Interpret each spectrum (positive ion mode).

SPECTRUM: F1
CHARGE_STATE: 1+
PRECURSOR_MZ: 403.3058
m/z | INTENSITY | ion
69.034 | 8 | C4H5O+
81.070 | 5 | C6H9+
83.086 | 8 | C6H11+
85.029 | 100 | C4H5O2+
91.039 | 7 | C3H7O3+
95.086 | 9 | C7H11+
97.029 | 21 | C5H5O2+
97.102 | 9 | C7H13+
99.044 | 5 | C5H7O2+
109.029 | 7 | C6H5O2+
109.101 | 5 | C8H13+
111.117 | 6 | C8H15+
127.039 | 38 | C6H7O3+
145.049 | 44 | C6H9O4+
163.060 | 5 | C6H11O5+
215.193 | 13 | 
331.263 | 7 | C22H35O2+ loss of H8O4
349.273 | 7 | C22H37O3+ loss of 3 H2O
ID: Best ion formula, uncertain: C22H43O6+. Elutes at 13.3 min.
Chance of each structure for C22H42O6 [M+H]+: 4-[(E)-hexadec-7-enoxy]-6-(hydroxymethyl)oxane-2,3,5-triol, CCCCCCCCC=CCCCCCCOC1C(O)C(O)OC(CO)C1O (10%) | CC(=CCCOC1OC(CO)C(O)C(O)C1O)CCCC(C)CCCC(C)C (6%) | 2-[(Z)-hexadec-9-enoxy]-6-(hydroxymethyl)oxane-3,4,5-triol, CCCCCCC=CCCCCCCCCOC1OC(CO)C(O)C(O)C1O (4%) | none of these (80%)

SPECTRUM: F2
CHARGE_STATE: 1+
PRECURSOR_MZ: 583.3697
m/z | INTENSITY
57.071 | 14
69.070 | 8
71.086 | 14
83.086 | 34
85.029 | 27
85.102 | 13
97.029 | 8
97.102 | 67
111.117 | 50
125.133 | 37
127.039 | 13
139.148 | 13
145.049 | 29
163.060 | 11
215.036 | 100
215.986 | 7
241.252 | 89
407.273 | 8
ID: Small ions: 139.148 C10H19+, 125.133 C9H17+, 111.117 C8H15+, 97.102 C7H13+, 97.029 C5H5O2+, 85.102 C6H13+, 85.029 C4H5O2+, 83.086 C6H11+, 71.086 C5H11+, 69.070 C5H9+, 57.071 C4H9+. Elutes at 13.4 min.

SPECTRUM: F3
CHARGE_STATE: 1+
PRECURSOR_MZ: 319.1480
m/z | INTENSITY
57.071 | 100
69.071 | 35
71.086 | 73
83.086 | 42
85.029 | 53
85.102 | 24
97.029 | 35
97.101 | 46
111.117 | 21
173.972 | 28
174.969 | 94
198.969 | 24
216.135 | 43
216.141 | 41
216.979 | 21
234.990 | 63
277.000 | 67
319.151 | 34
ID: Small ions: 111.117 C8H15+, 97.101 C7H13+, 97.029 C5H5O2+, 85.102 C6H13+, 85.029 C4H5O2+, 83.086 C6H11+, 71.086 C5H11+, 69.071 C5H9+, 57.071 C4H9+. Elutes at 13.3 min.

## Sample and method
Organism: Euploea core
MS platform: Q Exactive
Study design: Untargeted metabolomics of a gut segment (midgut, MG1) from the butterfly Euploea core.
Project: Euploeacore ECMG1gutsegment untargeted mzxml
Keywords: euploea core
